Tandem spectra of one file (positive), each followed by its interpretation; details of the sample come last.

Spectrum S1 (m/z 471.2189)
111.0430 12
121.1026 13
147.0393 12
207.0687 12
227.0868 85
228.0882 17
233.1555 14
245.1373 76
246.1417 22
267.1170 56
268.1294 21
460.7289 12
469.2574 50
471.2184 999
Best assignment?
Tentative composition C21H36NaO10+. This scan alone may not settle the call. Elutes at 254 s.

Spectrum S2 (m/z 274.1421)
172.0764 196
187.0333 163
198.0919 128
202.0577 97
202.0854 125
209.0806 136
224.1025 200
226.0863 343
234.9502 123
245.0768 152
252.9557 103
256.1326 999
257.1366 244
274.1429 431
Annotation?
The ion is C16H20NO3+. Elutes at 268 s.

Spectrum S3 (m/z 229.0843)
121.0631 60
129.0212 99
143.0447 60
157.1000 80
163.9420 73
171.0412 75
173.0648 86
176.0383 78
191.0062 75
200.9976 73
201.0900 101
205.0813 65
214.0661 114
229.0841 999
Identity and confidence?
Tentative composition C14H13O3+. Elutes at 266 s.

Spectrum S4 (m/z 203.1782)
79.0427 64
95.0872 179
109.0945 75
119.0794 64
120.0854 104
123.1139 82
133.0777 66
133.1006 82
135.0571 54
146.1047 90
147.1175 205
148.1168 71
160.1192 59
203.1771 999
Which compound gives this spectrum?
The ion is C15H23+. Elutes at 250 s.

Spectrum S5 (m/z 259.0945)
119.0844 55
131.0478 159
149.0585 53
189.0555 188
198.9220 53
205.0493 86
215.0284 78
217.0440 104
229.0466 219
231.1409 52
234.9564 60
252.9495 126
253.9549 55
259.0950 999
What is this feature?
The ion is C15H15O4+. Elutes at 265 s.

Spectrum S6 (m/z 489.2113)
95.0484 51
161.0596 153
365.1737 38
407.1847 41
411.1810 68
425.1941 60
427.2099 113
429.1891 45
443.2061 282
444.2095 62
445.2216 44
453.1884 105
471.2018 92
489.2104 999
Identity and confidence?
Losses from the precursor: 2 H2O to 453.1884, CH2O2 to 443.2061, C2H4O2 to 429.1891, CH2O2 + H2O to 425.1941. Fragments with one fitting formula: 95.0484 C6H7O+. No confident formula. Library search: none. Elutes at 258 s.

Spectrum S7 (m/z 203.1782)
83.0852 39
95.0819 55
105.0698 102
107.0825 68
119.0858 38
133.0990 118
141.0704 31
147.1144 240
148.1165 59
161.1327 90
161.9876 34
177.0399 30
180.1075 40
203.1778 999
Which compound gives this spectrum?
The ion is C15H23+. Elutes at 254 s.

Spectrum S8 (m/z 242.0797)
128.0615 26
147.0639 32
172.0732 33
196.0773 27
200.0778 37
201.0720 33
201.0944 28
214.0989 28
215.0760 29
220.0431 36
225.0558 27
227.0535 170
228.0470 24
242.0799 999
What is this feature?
Tentative composition C14H12NO3+. Elutes at 255 s.

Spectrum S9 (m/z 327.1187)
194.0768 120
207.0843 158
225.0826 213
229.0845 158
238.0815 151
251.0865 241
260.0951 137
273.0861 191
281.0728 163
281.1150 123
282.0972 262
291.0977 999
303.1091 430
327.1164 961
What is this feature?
Losses from the precursor: 2 H2O to 291.0977, CH3NO to 282.0972, 3 H2O to 273.0861. No confident formula. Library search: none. Elutes at 259 s.

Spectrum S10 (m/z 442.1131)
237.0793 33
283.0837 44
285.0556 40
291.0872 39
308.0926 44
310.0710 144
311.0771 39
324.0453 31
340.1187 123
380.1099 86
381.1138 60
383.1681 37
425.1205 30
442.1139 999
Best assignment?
Losses from the precursor: C5H8O4 to 310.0710. Formula candidates: C19H24NO9S+ (83% of fragment height). Under C19H24NO9S+: fragments: 381.1138 C18H21O9+, 340.1187 C16H22NO5S+, 310.0710 C14H16NO5S+, 308.0926 C15H18NO4S+, 291.0872 C12H19O6S+, 285.0556 C16H13O3S+. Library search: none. Elutes at 262 s.

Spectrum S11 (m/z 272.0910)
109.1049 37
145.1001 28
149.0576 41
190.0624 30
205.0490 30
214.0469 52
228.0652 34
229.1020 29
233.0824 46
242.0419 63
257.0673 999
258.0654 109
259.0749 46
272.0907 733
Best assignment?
Tentative composition C15H14NO4+. This scan alone may not settle the call. Elutes at 263 s.

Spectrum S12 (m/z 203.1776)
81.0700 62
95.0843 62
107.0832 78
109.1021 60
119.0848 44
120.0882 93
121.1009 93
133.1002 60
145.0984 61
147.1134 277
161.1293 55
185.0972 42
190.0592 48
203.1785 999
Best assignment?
The ion is C15H23+. Elutes at 251 s.

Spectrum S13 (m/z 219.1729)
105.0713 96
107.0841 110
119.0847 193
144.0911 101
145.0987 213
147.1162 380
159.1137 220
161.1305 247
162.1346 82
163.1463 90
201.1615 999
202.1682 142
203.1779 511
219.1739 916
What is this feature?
Losses from the precursor: H2O to 201.1615. Fragments with one fitting formula: 163.1463 C12H19+, 161.1305 C12H17+, 119.0847 C9H11+, 107.0841 C8H11+. No confident formula. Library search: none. Elutes at 251 s.

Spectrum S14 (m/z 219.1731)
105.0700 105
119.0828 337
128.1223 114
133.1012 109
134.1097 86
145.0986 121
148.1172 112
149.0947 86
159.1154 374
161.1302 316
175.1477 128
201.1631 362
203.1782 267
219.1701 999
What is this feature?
Losses from the precursor: H2O to 201.1631. Fragments with one fitting formula: 159.1154 C12H15+, 149.0947 C10H13O+. No confident formula. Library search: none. Elutes at 264 s.

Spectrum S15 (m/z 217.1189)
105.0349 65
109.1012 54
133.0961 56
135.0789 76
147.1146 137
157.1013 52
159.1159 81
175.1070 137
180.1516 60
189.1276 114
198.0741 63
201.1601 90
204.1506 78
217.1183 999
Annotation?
Tentative composition C12H18NaO2+. This ion alone may not settle the call. Elutes at 261 s.

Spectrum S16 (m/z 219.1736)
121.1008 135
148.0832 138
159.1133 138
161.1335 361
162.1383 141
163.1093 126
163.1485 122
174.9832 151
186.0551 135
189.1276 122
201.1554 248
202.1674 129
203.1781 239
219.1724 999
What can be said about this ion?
The ion is C15H23O+. This scan alone may not settle the call. Elutes at 263 s.

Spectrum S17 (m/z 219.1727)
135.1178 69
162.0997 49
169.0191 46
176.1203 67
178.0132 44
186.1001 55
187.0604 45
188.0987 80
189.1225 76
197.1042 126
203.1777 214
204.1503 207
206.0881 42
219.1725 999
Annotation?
Tentative composition C15H23O+. Elutes at 262 s.

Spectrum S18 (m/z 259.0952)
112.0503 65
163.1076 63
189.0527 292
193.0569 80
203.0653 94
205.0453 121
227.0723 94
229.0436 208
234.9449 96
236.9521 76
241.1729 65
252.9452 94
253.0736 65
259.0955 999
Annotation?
Tentative composition C15H15O4+. Elutes at 266 s.

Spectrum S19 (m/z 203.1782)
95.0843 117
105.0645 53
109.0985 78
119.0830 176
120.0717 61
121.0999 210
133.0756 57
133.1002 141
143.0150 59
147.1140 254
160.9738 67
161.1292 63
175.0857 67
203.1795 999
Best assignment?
Fragments with one fitting formula: 133.1002 C10H13+, 121.0999 C9H13+, 95.0843 C7H11+. No confident formula. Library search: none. Elutes at 252 s.

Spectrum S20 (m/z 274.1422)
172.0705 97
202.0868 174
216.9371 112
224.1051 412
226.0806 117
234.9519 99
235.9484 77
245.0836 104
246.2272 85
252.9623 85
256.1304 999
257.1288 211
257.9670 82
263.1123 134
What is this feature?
Likely formula C16H19NO3 ([M+H]+, ion C16H20NO3+). Elutes at 266 s.
Fragment ions: 224.1051 C15H14NO+; 256.1304 C16H18NO2+

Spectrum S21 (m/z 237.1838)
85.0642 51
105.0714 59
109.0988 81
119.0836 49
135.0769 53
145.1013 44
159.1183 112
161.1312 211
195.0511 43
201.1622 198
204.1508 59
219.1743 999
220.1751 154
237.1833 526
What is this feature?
The ion is C15H25O2+. This scan alone may not settle the call. Elutes at 263 s.

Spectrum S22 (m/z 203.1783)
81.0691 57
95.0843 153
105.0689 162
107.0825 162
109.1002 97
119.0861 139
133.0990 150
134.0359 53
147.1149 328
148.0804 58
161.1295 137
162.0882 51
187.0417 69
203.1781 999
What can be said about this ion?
The ion is C15H23+. This scan alone may not settle the call. Elutes at 253 s.

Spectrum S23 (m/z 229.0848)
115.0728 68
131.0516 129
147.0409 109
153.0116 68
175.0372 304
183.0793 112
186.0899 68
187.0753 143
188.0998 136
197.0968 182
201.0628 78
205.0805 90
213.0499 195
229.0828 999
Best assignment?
Tentative composition C14H13O3+. Elutes at 268 s.

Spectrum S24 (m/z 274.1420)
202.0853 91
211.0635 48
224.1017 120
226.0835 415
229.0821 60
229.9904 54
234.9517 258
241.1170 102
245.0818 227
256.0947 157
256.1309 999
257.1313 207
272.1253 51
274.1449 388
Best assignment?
Likely formula C16H19NO3 ([M+H]+, ion C16H20NO3+). Elutes at 269 s.
Fragment ions: 202.0853 C12H12NO2+; 226.0835 C14H12NO2+; 256.1309 C16H18NO2+

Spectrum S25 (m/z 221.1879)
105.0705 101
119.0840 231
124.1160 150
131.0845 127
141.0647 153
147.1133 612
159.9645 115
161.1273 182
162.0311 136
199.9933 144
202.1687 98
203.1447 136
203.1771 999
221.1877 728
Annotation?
Tentative composition C15H25O+. Elutes at 256 s.

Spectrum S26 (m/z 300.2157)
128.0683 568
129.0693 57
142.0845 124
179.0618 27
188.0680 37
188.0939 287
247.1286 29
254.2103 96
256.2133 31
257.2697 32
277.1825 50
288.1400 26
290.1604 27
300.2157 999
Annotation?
Tentative composition C16H30NO4+. This scan alone may not settle the call. Elutes at 252 s.

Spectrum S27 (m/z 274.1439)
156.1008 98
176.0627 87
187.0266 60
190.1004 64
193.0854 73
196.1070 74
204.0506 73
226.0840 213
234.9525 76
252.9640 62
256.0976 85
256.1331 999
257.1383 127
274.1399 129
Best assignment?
Losses from the precursor: H2O to 256.1331. Fragments with one fitting formula: 156.1008 C8H14NO2+. No confident formula. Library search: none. Elutes at 257 s.

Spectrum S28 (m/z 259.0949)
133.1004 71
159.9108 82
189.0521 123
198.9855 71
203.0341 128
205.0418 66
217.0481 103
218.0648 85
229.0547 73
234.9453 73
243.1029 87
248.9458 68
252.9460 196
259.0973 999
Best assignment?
Losses from the precursor: C3H6 to 217.0481. Fragments with one fitting formula: 133.1004 C10H13+. No confident formula. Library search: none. Elutes at 262 s.

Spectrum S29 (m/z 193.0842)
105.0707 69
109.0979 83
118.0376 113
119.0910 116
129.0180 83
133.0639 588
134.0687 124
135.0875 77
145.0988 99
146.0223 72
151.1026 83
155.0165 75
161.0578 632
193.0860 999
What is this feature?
Losses from the precursor: CH4O to 161.0578, C2H4O2 to 133.0639. Formula candidates: C11H13O3+ (25% of fragment height). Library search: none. Elutes at 258 s.

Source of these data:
Organism or sample type: Citrus sinensis
Mass spectrometer: maXis 4G
Preparation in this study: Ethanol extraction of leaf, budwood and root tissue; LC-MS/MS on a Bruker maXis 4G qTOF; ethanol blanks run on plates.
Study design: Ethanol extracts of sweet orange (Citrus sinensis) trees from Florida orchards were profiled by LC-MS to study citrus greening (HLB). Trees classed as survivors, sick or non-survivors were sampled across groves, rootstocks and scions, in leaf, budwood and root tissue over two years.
Setting: orchard grove
Health: Sick
Genotype: rootstock Sour Orange
Material: Budwood
Disease rating: 3
Extract: ethanol
Strain: Parson Brown scion
Dataset: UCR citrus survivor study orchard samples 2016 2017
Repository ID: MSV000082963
